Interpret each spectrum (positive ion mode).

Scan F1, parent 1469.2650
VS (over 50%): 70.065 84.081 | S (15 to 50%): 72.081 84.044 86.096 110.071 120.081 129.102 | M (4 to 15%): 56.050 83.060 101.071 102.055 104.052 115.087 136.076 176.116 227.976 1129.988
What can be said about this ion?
Low-mass fragments fit 136.076 C8H10NO+, 129.102 C6H13N2O+, 120.081 C8H10N+, 115.087 C5H11N2O+, 110.071 C5H8N3+, 102.055 C4H8NO2+, 101.071 C4H9N2O+, 86.096 C5H12N+, 84.081 C5H10N+, 84.044 C4H6NO+, 83.060 C4H7N2+, 72.081 C4H10N+, 70.065 C4H8N+, 56.050 C3H6N+. Often a marker: 120.081 (phenylalanine immonium), 110.071 (histidine immonium), 86.096 (leucine or isoleucine immonium); isomers are possible. RT 5.2 min.

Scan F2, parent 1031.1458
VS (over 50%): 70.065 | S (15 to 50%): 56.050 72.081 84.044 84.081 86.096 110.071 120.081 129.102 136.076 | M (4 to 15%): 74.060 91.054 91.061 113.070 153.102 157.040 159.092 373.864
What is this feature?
Low-mass fragments fit 159.092 C10H11N2+, 153.102 C8H13N2O+, 136.076 C8H10NO+, 129.102 C6H13N2O+, 120.081 C8H10N+, 113.070 C5H9N2O+, 110.071 C5H8N3+, 91.054 C7H7+, 86.096 C5H12N+, 84.081 C5H10N+, 84.044 C4H6NO+, 74.060 C3H8NO+, 72.081 C4H10N+, 70.065 C4H8N+, 56.050 C3H6N+. Often a marker: 136.076 (tyrosine immonium), 120.081 (phenylalanine immonium), 110.071 (histidine immonium); isomers are possible. RT 5.2 min.

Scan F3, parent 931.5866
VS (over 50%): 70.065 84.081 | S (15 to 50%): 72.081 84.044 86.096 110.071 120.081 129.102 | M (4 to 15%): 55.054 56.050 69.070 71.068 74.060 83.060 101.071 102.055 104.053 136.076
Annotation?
Low-mass fragments fit 136.076 C8H10NO+, 129.102 C6H13N2O+, 120.081 C8H10N+, 110.071 C5H8N3+, 102.055 C4H8NO2+, 86.096 C5H12N+, 84.081 C5H10N+, 84.044 C4H6NO+, 74.060 C3H8NO+, 72.081 C4H10N+, 70.065 C4H8N+, 69.070 C5H9+, 56.050 C3H6N+, 55.054 C4H7+. Often a marker: 120.081 (phenylalanine immonium), 110.071 (histidine immonium), 86.096 (leucine or isoleucine immonium); isomers are possible. RT 5.2 min.

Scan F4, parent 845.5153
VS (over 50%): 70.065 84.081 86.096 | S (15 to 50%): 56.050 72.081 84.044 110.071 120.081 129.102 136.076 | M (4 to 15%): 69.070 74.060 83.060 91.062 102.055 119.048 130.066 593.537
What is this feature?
Low-mass fragments fit 136.076 C8H10NO+, 130.066 C9H8N+, 120.081 C8H10N+, 110.071 C5H8N3+, 102.055 C4H8NO2+, 86.096 C5H12N+, 84.081 C5H10N+, 84.044 C4H6NO+, 83.060 C4H7N2+, 74.060 C3H8NO+, 72.081 C4H10N+, 70.065 C4H8N+, 69.070 C5H9+, 56.050 C3H6N+. Often a marker: 136.076 (tyrosine immonium), 120.081 (phenylalanine immonium), 110.071 (histidine immonium); isomers are possible. RT 5.2 min.

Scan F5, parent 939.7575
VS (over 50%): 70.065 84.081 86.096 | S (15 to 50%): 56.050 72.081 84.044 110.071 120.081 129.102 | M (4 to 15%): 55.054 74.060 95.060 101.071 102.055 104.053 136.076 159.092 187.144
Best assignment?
Low-mass fragments fit 159.092 C10H11N2+, 136.076 C8H10NO+, 129.102 C6H13N2O+, 120.081 C8H10N+, 110.071 C5H8N3+, 102.055 C4H8NO2+, 101.071 C4H9N2O+, 95.060 C5H7N2+, 86.096 C5H12N+, 84.081 C5H10N+, 84.044 C4H6NO+, 74.060 C3H8NO+, 72.081 C4H10N+, 70.065 C4H8N+, 56.050 C3H6N+, 55.054 C4H7+. Often a marker: 120.081 (phenylalanine immonium), 110.071 (histidine immonium), 86.096 (leucine or isoleucine immonium); isomers are possible. RT 5.2 min.

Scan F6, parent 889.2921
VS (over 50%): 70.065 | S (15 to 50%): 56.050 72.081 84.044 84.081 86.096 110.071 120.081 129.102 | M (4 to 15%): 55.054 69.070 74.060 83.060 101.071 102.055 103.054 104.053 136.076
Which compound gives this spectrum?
Low-mass fragments fit 136.076 C8H10NO+, 129.102 C6H13N2O+, 120.081 C8H10N+, 110.071 C5H8N3+, 102.055 C4H8NO2+, 101.071 C4H9N2O+, 86.096 C5H12N+, 84.081 C5H10N+, 84.044 C4H6NO+, 74.060 C3H8NO+, 72.081 C4H10N+, 70.065 C4H8N+, 56.050 C3H6N+, 55.054 C4H7+. Often a marker: 120.081 (phenylalanine immonium), 110.071 (histidine immonium), 86.096 (leucine or isoleucine immonium); isomers are possible. RT 5.2 min.

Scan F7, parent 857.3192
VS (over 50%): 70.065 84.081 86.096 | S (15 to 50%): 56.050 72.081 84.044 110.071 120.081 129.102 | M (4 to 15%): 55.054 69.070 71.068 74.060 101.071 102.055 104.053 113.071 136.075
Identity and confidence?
Low-mass fragments fit 136.075 C8H10NO+, 129.102 C6H13N2O+, 120.081 C8H10N+, 113.071 C5H9N2O+, 110.071 C5H8N3+, 102.055 C4H8NO2+, 101.071 C4H9N2O+, 86.096 C5H12N+, 84.081 C5H10N+, 84.044 C4H6NO+, 74.060 C3H8NO+, 72.081 C4H10N+, 70.065 C4H8N+, 69.070 C5H9+, 56.050 C3H6N+, 55.054 C4H7+. Often a marker: 120.081 (phenylalanine immonium), 110.071 (histidine immonium), 86.096 (leucine or isoleucine immonium); isomers are possible. RT 5.2 min.

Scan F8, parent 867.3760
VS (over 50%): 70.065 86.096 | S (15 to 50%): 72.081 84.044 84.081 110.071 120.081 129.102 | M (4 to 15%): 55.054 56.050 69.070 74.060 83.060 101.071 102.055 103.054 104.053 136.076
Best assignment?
Low-mass fragments fit 136.076 C8H10NO+, 129.102 C6H13N2O+, 120.081 C8H10N+, 110.071 C5H8N3+, 102.055 C4H8NO2+, 86.096 C5H12N+, 84.081 C5H10N+, 84.044 C4H6NO+, 74.060 C3H8NO+, 72.081 C4H10N+, 70.065 C4H8N+, 56.050 C3H6N+, 55.054 C4H7+. Often a marker: 120.081 (phenylalanine immonium), 110.071 (histidine immonium), 86.096 (leucine or isoleucine immonium); isomers are possible. RT 5.2 min.

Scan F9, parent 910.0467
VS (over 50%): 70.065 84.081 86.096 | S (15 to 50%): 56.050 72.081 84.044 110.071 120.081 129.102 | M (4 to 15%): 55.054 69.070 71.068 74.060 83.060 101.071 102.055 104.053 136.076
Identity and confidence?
Low-mass fragments fit 136.076 C8H10NO+, 129.102 C6H13N2O+, 120.081 C8H10N+, 110.071 C5H8N3+, 102.055 C4H8NO2+, 101.071 C4H9N2O+, 86.096 C5H12N+, 84.081 C5H10N+, 84.044 C4H6NO+, 83.060 C4H7N2+, 74.060 C3H8NO+, 72.081 C4H10N+, 70.065 C4H8N+, 56.050 C3H6N+, 55.054 C4H7+. Often a marker: 120.081 (phenylalanine immonium), 110.071 (histidine immonium), 86.096 (leucine or isoleucine immonium); isomers are possible. RT 5.2 min.

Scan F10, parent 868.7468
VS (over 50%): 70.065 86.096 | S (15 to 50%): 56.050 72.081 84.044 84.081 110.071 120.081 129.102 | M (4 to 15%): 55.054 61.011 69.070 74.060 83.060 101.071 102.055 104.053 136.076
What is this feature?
Low-mass fragments fit 136.076 C8H10NO+, 129.102 C6H13N2O+, 120.081 C8H10N+, 110.071 C5H8N3+, 102.055 C4H8NO2+, 101.071 C4H9N2O+, 86.096 C5H12N+, 84.081 C5H10N+, 84.044 C4H6NO+, 74.060 C3H8NO+, 72.081 C4H10N+, 70.065 C4H8N+, 69.070 C5H9+, 56.050 C3H6N+, 55.054 C4H7+. Often a marker: 120.081 (phenylalanine immonium), 110.071 (histidine immonium), 86.096 (leucine or isoleucine immonium); isomers are possible. RT 5.2 min.

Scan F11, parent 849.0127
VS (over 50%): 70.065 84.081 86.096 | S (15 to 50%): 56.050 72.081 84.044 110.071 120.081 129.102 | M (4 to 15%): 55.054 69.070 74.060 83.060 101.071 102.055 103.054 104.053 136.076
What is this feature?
Low-mass fragments fit 136.076 C8H10NO+, 129.102 C6H13N2O+, 120.081 C8H10N+, 110.071 C5H8N3+, 102.055 C4H8NO2+, 101.071 C4H9N2O+, 86.096 C5H12N+, 84.081 C5H10N+, 84.044 C4H6NO+, 74.060 C3H8NO+, 72.081 C4H10N+, 70.065 C4H8N+, 69.070 C5H9+, 56.050 C3H6N+, 55.054 C4H7+. Often a marker: 120.081 (phenylalanine immonium), 110.071 (histidine immonium), 86.096 (leucine or isoleucine immonium); isomers are possible. RT 5.2 min.

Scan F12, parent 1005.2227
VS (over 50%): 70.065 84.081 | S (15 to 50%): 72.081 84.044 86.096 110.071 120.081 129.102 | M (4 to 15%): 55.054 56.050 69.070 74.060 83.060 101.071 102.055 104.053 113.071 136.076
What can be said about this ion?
Low-mass fragments fit 136.076 C8H10NO+, 129.102 C6H13N2O+, 120.081 C8H10N+, 110.071 C5H8N3+, 102.055 C4H8NO2+, 86.096 C5H12N+, 84.081 C5H10N+, 84.044 C4H6NO+, 83.060 C4H7N2+, 74.060 C3H8NO+, 72.081 C4H10N+, 70.065 C4H8N+, 56.050 C3H6N+, 55.054 C4H7+. Often a marker: 120.081 (phenylalanine immonium), 110.071 (histidine immonium), 86.096 (leucine or isoleucine immonium); isomers are possible. RT 5.2 min.

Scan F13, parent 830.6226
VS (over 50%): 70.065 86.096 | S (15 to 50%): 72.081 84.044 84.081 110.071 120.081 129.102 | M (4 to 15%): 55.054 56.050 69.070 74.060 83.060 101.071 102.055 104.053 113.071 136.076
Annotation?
Low-mass fragments fit 136.076 C8H10NO+, 129.102 C6H13N2O+, 120.081 C8H10N+, 110.071 C5H8N3+, 102.055 C4H8NO2+, 101.071 C4H9N2O+, 86.096 C5H12N+, 84.081 C5H10N+, 84.044 C4H6NO+, 83.060 C4H7N2+, 74.060 C3H8NO+, 72.081 C4H10N+, 70.065 C4H8N+, 69.070 C5H9+, 56.050 C3H6N+, 55.054 C4H7+. Often a marker: 120.081 (phenylalanine immonium), 110.071 (histidine immonium), 86.096 (leucine or isoleucine immonium); isomers are possible. RT 5.2 min.

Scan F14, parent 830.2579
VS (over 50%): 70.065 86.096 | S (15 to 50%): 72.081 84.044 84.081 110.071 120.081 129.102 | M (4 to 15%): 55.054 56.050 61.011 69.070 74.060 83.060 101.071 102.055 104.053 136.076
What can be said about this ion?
Low-mass fragments fit 136.076 C8H10NO+, 129.102 C6H13N2O+, 120.081 C8H10N+, 110.071 C5H8N3+, 102.055 C4H8NO2+, 86.096 C5H12N+, 84.081 C5H10N+, 84.044 C4H6NO+, 74.060 C3H8NO+, 72.081 C4H10N+, 70.065 C4H8N+, 69.070 C5H9+, 56.050 C3H6N+, 55.054 C4H7+. Often a marker: 120.081 (phenylalanine immonium), 110.071 (histidine immonium), 86.096 (leucine or isoleucine immonium); isomers are possible. RT 5.2 min.

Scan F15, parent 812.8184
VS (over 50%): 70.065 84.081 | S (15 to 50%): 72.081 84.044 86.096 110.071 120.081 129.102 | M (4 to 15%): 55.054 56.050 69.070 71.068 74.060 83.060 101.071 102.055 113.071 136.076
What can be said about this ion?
Low-mass fragments fit 136.076 C8H10NO+, 129.102 C6H13N2O+, 120.081 C8H10N+, 110.071 C5H8N3+, 102.055 C4H8NO2+, 86.096 C5H12N+, 84.081 C5H10N+, 84.044 C4H6NO+, 83.060 C4H7N2+, 74.060 C3H8NO+, 72.081 C4H10N+, 70.065 C4H8N+, 56.050 C3H6N+, 55.054 C4H7+. Often a marker: 120.081 (phenylalanine immonium), 110.071 (histidine immonium), 86.096 (leucine or isoleucine immonium); isomers are possible. RT 5.2 min.

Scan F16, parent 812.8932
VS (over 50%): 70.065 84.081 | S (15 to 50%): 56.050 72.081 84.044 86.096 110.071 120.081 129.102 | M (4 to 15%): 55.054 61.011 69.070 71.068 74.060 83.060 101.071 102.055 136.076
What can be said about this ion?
Low-mass fragments fit 136.076 C8H10NO+, 129.102 C6H13N2O+, 120.081 C8H10N+, 110.071 C5H8N3+, 102.055 C4H8NO2+, 101.071 C4H9N2O+, 86.096 C5H12N+, 84.081 C5H10N+, 84.044 C4H6NO+, 74.060 C3H8NO+, 72.081 C4H10N+, 70.065 C4H8N+, 69.070 C5H9+, 56.050 C3H6N+, 55.054 C4H7+. Often a marker: 120.081 (phenylalanine immonium), 110.071 (histidine immonium), 86.096 (leucine or isoleucine immonium); isomers are possible. RT 5.2 min.

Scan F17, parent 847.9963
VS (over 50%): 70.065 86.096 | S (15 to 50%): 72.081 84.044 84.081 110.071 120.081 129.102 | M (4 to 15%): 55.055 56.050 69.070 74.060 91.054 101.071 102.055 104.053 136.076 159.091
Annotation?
Low-mass fragments fit 136.076 C8H10NO+, 129.102 C6H13N2O+, 120.081 C8H10N+, 110.071 C5H8N3+, 102.055 C4H8NO2+, 101.071 C4H9N2O+, 91.054 C7H7+, 86.096 C5H12N+, 84.081 C5H10N+, 84.044 C4H6NO+, 74.060 C3H8NO+, 72.081 C4H10N+, 70.065 C4H8N+, 69.070 C5H9+, 56.050 C3H6N+, 55.055 C4H7+. Often a marker: 120.081 (phenylalanine immonium), 110.071 (histidine immonium), 86.096 (leucine or isoleucine immonium); isomers are possible. RT 5.2 min.

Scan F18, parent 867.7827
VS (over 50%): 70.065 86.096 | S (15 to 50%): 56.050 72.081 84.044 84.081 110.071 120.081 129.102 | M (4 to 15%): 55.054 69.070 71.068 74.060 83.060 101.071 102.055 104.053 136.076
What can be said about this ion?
Low-mass fragments fit 136.076 C8H10NO+, 129.102 C6H13N2O+, 120.081 C8H10N+, 110.071 C5H8N3+, 102.055 C4H8NO2+, 86.096 C5H12N+, 84.081 C5H10N+, 84.044 C4H6NO+, 74.060 C3H8NO+, 72.081 C4H10N+, 70.065 C4H8N+, 69.070 C5H9+, 56.050 C3H6N+, 55.054 C4H7+. Often a marker: 120.081 (phenylalanine immonium), 110.071 (histidine immonium), 86.096 (leucine or isoleucine immonium); isomers are possible. RT 5.2 min.

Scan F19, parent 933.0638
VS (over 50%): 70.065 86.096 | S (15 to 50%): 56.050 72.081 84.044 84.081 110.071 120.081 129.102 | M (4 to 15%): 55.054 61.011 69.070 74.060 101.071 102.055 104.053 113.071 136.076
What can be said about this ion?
Low-mass fragments fit 136.076 C8H10NO+, 129.102 C6H13N2O+, 120.081 C8H10N+, 110.071 C5H8N3+, 102.055 C4H8NO2+, 101.071 C4H9N2O+, 86.096 C5H12N+, 84.081 C5H10N+, 84.044 C4H6NO+, 74.060 C3H8NO+, 72.081 C4H10N+, 70.065 C4H8N+, 56.050 C3H6N+, 55.054 C4H7+. Often a marker: 120.081 (phenylalanine immonium), 110.071 (histidine immonium), 86.096 (leucine or isoleucine immonium); isomers are possible. RT 5.2 min.

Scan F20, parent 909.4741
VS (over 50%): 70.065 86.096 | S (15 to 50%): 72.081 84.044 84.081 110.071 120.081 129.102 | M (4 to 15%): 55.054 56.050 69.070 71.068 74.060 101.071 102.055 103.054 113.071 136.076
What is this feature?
Low-mass fragments fit 136.076 C8H10NO+, 129.102 C6H13N2O+, 120.081 C8H10N+, 110.071 C5H8N3+, 102.055 C4H8NO2+, 86.096 C5H12N+, 84.081 C5H10N+, 84.044 C4H6NO+, 74.060 C3H8NO+, 72.081 C4H10N+, 70.065 C4H8N+, 56.050 C3H6N+, 55.054 C4H7+. Often a marker: 120.081 (phenylalanine immonium), 110.071 (histidine immonium), 86.096 (leucine or isoleucine immonium); isomers are possible. RT 5.2 min.

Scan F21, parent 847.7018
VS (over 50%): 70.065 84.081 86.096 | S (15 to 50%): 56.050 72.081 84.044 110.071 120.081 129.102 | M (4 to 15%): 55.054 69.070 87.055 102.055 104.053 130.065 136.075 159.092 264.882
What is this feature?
Low-mass fragments fit 159.092 C10H11N2+, 136.075 C8H10NO+, 130.065 C9H8N+, 129.102 C6H13N2O+, 120.081 C8H10N+, 110.071 C5H8N3+, 102.055 C4H8NO2+, 87.055 C3H7N2O+, 86.096 C5H12N+, 84.081 C5H10N+, 84.044 C4H6NO+, 72.081 C4H10N+, 70.065 C4H8N+, 69.070 C5H9+, 56.050 C3H6N+, 55.054 C4H7+. Often a marker: 120.081 (phenylalanine immonium), 110.071 (histidine immonium), 86.096 (leucine or isoleucine immonium); isomers are possible. RT 5.2 min.

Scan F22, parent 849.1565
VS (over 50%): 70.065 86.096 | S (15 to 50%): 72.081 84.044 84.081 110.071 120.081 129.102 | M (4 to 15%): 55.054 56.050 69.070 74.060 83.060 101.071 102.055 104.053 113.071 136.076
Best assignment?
Low-mass fragments fit 136.076 C8H10NO+, 129.102 C6H13N2O+, 120.081 C8H10N+, 110.071 C5H8N3+, 102.055 C4H8NO2+, 101.071 C4H9N2O+, 86.096 C5H12N+, 84.081 C5H10N+, 84.044 C4H6NO+, 74.060 C3H8NO+, 72.081 C4H10N+, 70.065 C4H8N+, 56.050 C3H6N+, 55.054 C4H7+. Often a marker: 120.081 (phenylalanine immonium), 110.071 (histidine immonium), 86.096 (leucine or isoleucine immonium); isomers are possible. RT 5.2 min.

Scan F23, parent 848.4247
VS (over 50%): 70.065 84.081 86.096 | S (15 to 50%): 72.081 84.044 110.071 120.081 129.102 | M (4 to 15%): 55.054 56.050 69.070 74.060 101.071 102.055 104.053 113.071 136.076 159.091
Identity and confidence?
Low-mass fragments fit 136.076 C8H10NO+, 129.102 C6H13N2O+, 120.081 C8H10N+, 110.071 C5H8N3+, 102.055 C4H8NO2+, 101.071 C4H9N2O+, 86.096 C5H12N+, 84.081 C5H10N+, 84.044 C4H6NO+, 74.060 C3H8NO+, 72.081 C4H10N+, 70.065 C4H8N+, 69.070 C5H9+, 56.050 C3H6N+, 55.054 C4H7+. Often a marker: 120.081 (phenylalanine immonium), 110.071 (histidine immonium), 86.096 (leucine or isoleucine immonium); isomers are possible. RT 5.2 min.

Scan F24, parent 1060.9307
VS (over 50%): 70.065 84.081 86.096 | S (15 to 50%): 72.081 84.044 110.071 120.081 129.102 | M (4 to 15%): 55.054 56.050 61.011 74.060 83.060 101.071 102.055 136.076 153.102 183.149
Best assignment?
Low-mass fragments fit 136.076 C8H10NO+, 129.102 C6H13N2O+, 120.081 C8H10N+, 110.071 C5H8N3+, 102.055 C4H8NO2+, 101.071 C4H9N2O+, 86.096 C5H12N+, 84.081 C5H10N+, 84.044 C4H6NO+, 83.060 C4H7N2+, 74.060 C3H8NO+, 72.081 C4H10N+, 70.065 C4H8N+, 56.050 C3H6N+, 55.054 C4H7+. Often a marker: 120.081 (phenylalanine immonium), 110.071 (histidine immonium), 86.096 (leucine or isoleucine immonium); isomers are possible. RT 5.2 min.

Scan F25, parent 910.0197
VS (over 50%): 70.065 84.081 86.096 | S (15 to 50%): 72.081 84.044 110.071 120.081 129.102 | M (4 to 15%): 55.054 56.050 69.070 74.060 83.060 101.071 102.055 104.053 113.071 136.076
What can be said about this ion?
Low-mass fragments fit 136.076 C8H10NO+, 129.102 C6H13N2O+, 120.081 C8H10N+, 110.071 C5H8N3+, 102.055 C4H8NO2+, 101.071 C4H9N2O+, 86.096 C5H12N+, 84.081 C5H10N+, 84.044 C4H6NO+, 74.060 C3H8NO+, 72.081 C4H10N+, 70.065 C4H8N+, 69.070 C5H9+, 56.050 C3H6N+, 55.054 C4H7+. Often a marker: 120.081 (phenylalanine immonium), 110.071 (histidine immonium), 86.096 (leucine or isoleucine immonium); isomers are possible. RT 5.2 min.

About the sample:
Sample origin: Mus musculus
Acquired on: Q Exactive
Study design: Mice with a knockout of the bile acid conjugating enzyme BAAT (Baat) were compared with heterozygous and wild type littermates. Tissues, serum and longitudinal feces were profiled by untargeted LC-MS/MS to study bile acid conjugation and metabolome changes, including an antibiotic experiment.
Material: kidney
Genotype: Baat knockout
Extract: 70% methanol
Study: BAAT knockout mouse metabolome
Keywords: Mouse, bile acid, BAAT
Accession: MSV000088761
